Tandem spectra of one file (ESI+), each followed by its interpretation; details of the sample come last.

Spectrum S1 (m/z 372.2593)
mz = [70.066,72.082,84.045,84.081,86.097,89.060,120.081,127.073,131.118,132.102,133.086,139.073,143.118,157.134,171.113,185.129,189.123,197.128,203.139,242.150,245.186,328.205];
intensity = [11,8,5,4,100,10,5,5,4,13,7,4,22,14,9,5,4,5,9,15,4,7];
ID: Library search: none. Ranked ion formulas (unconfirmed): C17H34N5O4+, score 0.28. Low-mass fragments fit 171.113 C8H15N2O2+, 157.134 C8H17N2O+, 143.118 C7H15N2O+, 133.086 C6H13O3+, 132.102 C6H14NO2+, 89.060 C4H9O2+, 86.097 C5H12N+, 72.082 C4H10N+. Retention 483 s.

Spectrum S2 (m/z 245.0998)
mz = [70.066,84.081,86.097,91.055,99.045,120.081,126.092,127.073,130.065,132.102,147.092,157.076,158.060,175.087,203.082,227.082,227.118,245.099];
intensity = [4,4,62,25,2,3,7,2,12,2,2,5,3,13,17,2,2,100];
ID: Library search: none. No confident formula. Low-mass fragments fit 126.092 C7H12NO+, 91.055 C7H7+, 86.097 C5H12N+, 84.081 C5H10N+, 70.066 C4H8N+. Retention 474 s.

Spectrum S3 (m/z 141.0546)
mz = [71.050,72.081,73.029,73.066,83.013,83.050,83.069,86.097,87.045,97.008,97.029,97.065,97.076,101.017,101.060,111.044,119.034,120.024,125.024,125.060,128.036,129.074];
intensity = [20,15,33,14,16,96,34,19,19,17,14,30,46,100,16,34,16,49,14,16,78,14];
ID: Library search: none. No confident formula. Mass differences fit CH2O to 111.044, CO2 to 97.065. Low-mass fragments fit 125.060 C7H9O2+, 125.024 C6H5O3+, 111.044 C6H7O2+, 101.060 C5H9O2+, 97.065 C6H9O+, 97.029 C5H5O2+, 87.045 C4H7O2+, 83.050 C5H7O+, 83.013 C4H3O2+, 73.066 C4H9O+, 73.029 C3H5O2+, 71.050 C4H7O+. Retention 473 s.

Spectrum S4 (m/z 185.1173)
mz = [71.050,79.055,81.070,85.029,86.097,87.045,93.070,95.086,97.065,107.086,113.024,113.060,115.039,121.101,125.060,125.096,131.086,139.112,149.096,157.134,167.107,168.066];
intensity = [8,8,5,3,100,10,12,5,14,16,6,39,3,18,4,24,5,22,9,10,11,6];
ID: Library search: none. No confident formula. Mass differences fit H2O to 167.107, CH2O2 to 139.112, C2H4O2 to 125.096, CH2O2 + H2O to 121.101. Low-mass fragments fit 139.112 C9H15O+, 125.096 C8H13O+, 121.101 C9H13+, 113.060 C6H9O2+, 113.024 C5H5O3+, 107.086 C8H11+, 97.065 C6H9O+, 93.070 C7H9+, 87.045 C4H7O2+, 79.055 C6H7+, 71.050 C4H7O+. Retention 481 s.

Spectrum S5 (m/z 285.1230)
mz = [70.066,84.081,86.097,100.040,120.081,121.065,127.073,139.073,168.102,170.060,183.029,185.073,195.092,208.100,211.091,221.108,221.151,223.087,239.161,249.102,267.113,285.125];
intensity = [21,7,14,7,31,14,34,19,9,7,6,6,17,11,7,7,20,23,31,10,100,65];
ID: Ion C16H17N2O3+, likely [M+H]+ of C16H16N2O3; structure open. This scan alone may not settle the call. Retention 484 s.
Peak formulas, by exact mass: 70.066 C4H8N+ | 84.081 C5H10N+ | 100.040 C4H6NO2+ | 120.081 C8H10N+ | 121.065 C8H9O+ | 170.060 C11H8NO+ | 195.092 C13H11N2+ (loss of C3H6O3) | 208.100 C14H12N2+• | 221.108 C15H13N2+ (loss of CH2O2 + H2O) | 223.087 C14H11N2O+ (loss of C2H6O2) | 249.102 C16H13N2O+ (loss of 2 H2O) | 267.113 C16H15N2O2+ (loss of H2O) | 285.125 C16H17N2O3+ (precursor)

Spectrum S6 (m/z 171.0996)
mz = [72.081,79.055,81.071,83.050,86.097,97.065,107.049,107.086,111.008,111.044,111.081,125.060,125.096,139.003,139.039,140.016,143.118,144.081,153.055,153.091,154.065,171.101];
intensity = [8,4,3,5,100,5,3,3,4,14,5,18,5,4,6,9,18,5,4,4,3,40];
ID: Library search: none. No confident formula. Low-mass fragments fit 125.060 C7H9O2+, 111.044 C6H7O2+, 97.065 C6H9O+. Retention 483 s.

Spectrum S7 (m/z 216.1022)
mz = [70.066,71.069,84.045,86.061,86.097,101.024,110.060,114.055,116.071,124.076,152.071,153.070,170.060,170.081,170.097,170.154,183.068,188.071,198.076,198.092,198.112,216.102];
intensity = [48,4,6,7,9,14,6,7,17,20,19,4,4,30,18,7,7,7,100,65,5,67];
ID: Ion C13H14NO2+, likely [M+H]+ of C13H13NO2; structure open. Retention 472 s.
Peak formulas, by exact mass: 70.066 C4H8N+ | 84.045 C4H6NO+ | 86.061 C4H8NO+ | 110.060 C6H8NO+ | 114.055 C5H8NO2+ | 116.071 C5H10NO2+ | 124.076 C7H10NO+ (loss of C6H4O) | 152.071 C8H10NO2+ (loss of C5H4) | 153.070 C12H9+ (loss of CH5NO2) | 170.060 C11H8NO+ (loss of C2H6O) | 170.097 C12H12N+ (loss of CH2O2) | 188.071 C11H10NO2+ (loss of C2H4) | 198.092 C13H12NO+ (loss of H2O) | 216.102 C13H14NO2+ (precursor)

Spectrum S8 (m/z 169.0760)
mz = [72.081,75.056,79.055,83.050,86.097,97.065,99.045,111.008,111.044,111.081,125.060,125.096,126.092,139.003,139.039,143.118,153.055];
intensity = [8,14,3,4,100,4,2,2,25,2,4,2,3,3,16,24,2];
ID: Tentative composition C11H9N2+. Possibly formed in the source. Some main peaks are unassigned, so the spectrum may be mixed. Retention 479 s.

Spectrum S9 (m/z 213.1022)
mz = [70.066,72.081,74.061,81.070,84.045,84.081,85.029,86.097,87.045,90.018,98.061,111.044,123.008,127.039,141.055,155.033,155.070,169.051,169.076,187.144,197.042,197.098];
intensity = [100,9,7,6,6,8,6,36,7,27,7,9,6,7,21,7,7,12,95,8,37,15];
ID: Ion C13H13N2O+, likely [M+H]+ of C13H12N2O; structure open. Retention 484 s.
Peak formulas, by exact mass: 70.066 C4H8N+ | 74.061 C3H8NO+ | 81.070 C6H9+ | 84.045 C4H6NO+ | 98.061 C5H8NO+ | 169.076 C11H9N2+ (loss of C2H4O)
Candidates, with the chance of each: Cordysinin C, CC(O)c1nccc2c1[nH]c1ccccc12 as [M+H]+ 7% | Metomidate, COC(=O)c1cncn1C(C)c1ccccc1 as [M+H-H2O]+ 4% | not listed 89%

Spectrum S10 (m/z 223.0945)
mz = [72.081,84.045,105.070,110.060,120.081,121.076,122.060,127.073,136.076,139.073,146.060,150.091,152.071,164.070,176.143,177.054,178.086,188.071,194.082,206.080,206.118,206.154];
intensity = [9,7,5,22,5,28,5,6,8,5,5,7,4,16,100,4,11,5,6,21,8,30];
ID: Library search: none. No confident formula. Low-mass fragments fit 121.076 C7H9N2+, 120.081 C8H10N+, 84.045 C4H6NO+, 72.081 C4H10N+. Retention 481 s.

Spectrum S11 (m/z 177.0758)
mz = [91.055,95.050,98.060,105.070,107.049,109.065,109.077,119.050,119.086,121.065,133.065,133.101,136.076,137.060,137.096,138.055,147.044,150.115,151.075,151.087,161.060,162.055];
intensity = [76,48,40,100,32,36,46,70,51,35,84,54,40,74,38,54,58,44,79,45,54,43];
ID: Tentative composition C7H13O5+. Another ion of the same compound would help confirm this. Some main peaks are unassigned, so the spectrum may be mixed. Retention 478 s.

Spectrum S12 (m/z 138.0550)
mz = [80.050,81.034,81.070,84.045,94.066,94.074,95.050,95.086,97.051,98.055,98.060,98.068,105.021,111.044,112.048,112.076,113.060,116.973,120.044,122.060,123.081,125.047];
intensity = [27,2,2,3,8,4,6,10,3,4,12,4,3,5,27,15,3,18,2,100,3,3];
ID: The ion is C7H8NO2+. Retention 478 s.

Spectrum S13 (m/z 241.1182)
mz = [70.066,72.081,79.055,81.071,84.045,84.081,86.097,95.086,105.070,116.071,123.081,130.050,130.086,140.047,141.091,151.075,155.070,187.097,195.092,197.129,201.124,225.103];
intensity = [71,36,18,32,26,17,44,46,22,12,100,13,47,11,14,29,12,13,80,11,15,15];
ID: Tentative composition C11H17N2O4+. Retention 478 s.
Peak formulas, by exact mass: 70.066 C4H8N+ | 72.081 C4H10N+ | 79.055 C6H7+ | 81.071 C6H9+ | 84.045 C4H6NO+ | 84.081 C5H10N+ | 86.097 C5H12N+ | 95.086 C7H11+ | 105.070 C8H9+ | 116.071 C5H10NO2+ | 123.081 C8H11O+ | 130.050 C5H8NO3+ | 130.086 C6H12NO2+ | 140.047 C7H8O3+• | 141.091 C8H13O2+ | 151.075 C9H11O2+ (loss of C2H6N2O2) | 155.070 C8H11O3+ (loss of C3H6N2O) | 187.097 C9H15O4+ (loss of C2H2N2) | 197.129 C10H17N2O2+ (loss of CO2)

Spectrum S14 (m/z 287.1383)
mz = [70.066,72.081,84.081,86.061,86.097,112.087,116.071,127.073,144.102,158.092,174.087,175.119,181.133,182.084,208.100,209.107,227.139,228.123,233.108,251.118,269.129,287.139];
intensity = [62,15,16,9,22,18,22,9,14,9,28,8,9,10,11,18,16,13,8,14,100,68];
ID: Ion C16H19N2O3+, likely [M+H]+ of C16H18N2O3; structure open. This scan alone may not settle the call. Retention 474 s.
Peak formulas, by exact mass: 70.066 C4H8N+ | 72.081 C4H10N+ | 84.081 C5H10N+ | 86.061 C4H8NO+ | 86.097 C5H12N+ | 116.071 C5H10NO2+ | 144.102 C7H14NO2+ | 208.100 C14H12N2+• | 209.107 C14H13N2+ (loss of C2H6O3) | 233.108 C16H13N2+ (loss of 3 H2O) | 251.118 C16H15N2O+ (loss of 2 H2O) | 269.129 C16H17N2O2+ (loss of H2O) | 287.139 C16H19N2O3+ (precursor)

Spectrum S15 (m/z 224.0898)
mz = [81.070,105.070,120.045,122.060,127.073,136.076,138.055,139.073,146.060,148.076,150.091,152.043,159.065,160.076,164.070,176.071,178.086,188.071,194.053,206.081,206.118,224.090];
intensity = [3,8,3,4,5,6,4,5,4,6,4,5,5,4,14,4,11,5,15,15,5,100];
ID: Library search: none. No confident formula. Mass differences fit H2O to 206.081, C2H4O2 to 164.070. Low-mass fragments fit 150.091 C9H12NO+, 122.060 C7H8NO+, 81.070 C6H9+. Retention 477 s.

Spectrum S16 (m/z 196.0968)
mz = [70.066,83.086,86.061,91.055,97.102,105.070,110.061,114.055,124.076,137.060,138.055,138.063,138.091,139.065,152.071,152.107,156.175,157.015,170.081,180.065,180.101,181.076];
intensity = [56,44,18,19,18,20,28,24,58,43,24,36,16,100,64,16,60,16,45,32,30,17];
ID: The ion is C10H14NO3+. Retention 473 s.
Peak formulas, by exact mass: 70.066 C4H8N+ | 83.086 C6H11+ | 86.061 C4H8NO+ | 91.055 C7H7+ | 97.102 C7H13+ (loss of C3HNO3) | 105.070 C8H9+ (loss of C2H5NO3) | 110.061 C6H8NO+ (loss of C4H6O2) | 114.055 C5H8NO2+ (loss of C5H6O) | 124.076 C7H10NO+ (loss of C3H4O2) | 137.060 C8H9O2+ (loss of C2H5NO) | 138.055 C7H8NO2+ (loss of C3H6O) | 138.091 C8H12NO+ (loss of C2H2O2) | 152.071 C8H10NO2+ (loss of C2H4O) | 152.107 C9H14NO+ (loss of CO2) | 170.081 C8H12NO3+ (loss of C2H2) | 180.065 C9H10NO3+ (loss of CH4)

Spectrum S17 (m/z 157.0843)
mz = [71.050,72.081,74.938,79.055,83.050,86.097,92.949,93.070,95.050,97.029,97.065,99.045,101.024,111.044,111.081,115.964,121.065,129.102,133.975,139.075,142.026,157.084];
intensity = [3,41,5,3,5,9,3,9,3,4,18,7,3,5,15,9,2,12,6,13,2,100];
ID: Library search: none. No confident formula. Low-mass fragments fit 111.081 C7H11O+, 111.044 C6H7O2+, 99.045 C5H7O2+, 97.029 C5H5O2+, 83.050 C5H7O+. Retention 476 s.

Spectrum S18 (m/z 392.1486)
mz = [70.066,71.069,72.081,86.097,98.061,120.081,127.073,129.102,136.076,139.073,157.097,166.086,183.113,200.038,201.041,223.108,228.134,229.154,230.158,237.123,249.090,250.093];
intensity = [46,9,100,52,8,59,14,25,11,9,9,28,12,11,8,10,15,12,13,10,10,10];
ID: Tentative composition C15H26N3O7S+. The call may need more than this one scan. Retention 480 s.
Peak formulas, by exact mass: 70.066 C4H8N+ | 72.081 C4H10N+ | 86.097 C5H12N+ | 98.061 C5H8NO+ | 120.081 C8H10N+ | 129.102 C6H13N2O+ | 136.076 C8H10NO+ | 139.073 C3H11N2O4+ | 157.097 C7H13N2O2+ | 166.086 C9H12NO2+ | 183.113 C9H15N2O2+ | 200.038 C8H10NO3S+ | 223.108 C11H15N2O3+ | 228.134 C10H18N3O3+ | 229.154 C11H21N2O3+ | 230.158 C12H24NOS+ | 237.123 C12H17N2O3+ | 250.093 C9H16NO7+

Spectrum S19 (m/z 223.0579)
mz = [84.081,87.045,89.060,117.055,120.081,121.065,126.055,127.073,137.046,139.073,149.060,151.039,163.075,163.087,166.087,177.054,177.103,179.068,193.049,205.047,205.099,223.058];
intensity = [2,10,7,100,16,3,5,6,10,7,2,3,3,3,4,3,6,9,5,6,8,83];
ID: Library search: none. Ranked ion formulas (unconfirmed): C9H12NaO5+, score 0.23. Low-mass fragments fit 137.046 C5H5N4O+, 117.055 C5H9O3+, 89.060 C4H9O2+, 87.045 C4H7O2+. Retention 475 s.

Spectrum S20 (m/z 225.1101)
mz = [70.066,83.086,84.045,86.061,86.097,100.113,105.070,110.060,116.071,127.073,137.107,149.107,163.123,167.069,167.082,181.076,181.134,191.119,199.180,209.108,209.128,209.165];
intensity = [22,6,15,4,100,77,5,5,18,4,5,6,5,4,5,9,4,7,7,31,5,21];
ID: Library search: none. No confident formula. Low-mass fragments fit 167.082 C8H11N2O2+, 149.107 C9H13N2+, 116.071 C5H10NO2+, 86.097 C5H12N+, 83.086 C6H11+, 70.066 C4H8N+. Retention 483 s.

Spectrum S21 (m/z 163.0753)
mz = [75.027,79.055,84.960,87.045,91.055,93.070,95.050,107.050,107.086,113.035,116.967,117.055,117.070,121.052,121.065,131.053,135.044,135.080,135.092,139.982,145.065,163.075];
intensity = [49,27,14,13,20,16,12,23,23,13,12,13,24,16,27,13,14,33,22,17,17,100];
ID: The ion is C10H11O2+. Retention 473 s.
Peak formulas, by exact mass: 79.055 C6H7+ (loss of C4H4O2) | 87.045 C4H7O2+ (loss of C6H4) | 91.055 C7H7+ (loss of C3H4O2) | 93.070 C7H9+ (loss of C3H2O2) | 95.050 C6H7O+ (loss of C4H4O) | 107.050 C7H7O+ (loss of C3H4O) | 107.086 C8H11+ (loss of C2O2) | 117.070 C9H9+ (loss of CH2O2) | 121.065 C8H9O+ (loss of C2H2O) | 135.044 C8H7O2+ (loss of C2H4) | 135.080 C9H11O+ (loss of CO) | 145.065 C10H9O+ (loss of H2O) | 163.075 C10H11O2+ (precursor)

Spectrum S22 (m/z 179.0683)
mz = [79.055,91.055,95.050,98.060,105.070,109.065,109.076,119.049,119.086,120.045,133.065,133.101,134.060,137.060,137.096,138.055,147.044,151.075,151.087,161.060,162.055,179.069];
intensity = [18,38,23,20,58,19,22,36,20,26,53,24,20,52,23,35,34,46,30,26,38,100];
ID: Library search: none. No confident formula. Low-mass fragments fit 138.055 C7H8NO2+, 109.076 C6H9N2+, 109.065 C7H9O+, 98.060 C5H8NO+, 95.050 C6H7O+, 79.055 C6H7+. Retention 477 s.

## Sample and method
Organism listed for the study: Streptomyces
Instrument: Q Exactive
Sample: extract: methanol
Study: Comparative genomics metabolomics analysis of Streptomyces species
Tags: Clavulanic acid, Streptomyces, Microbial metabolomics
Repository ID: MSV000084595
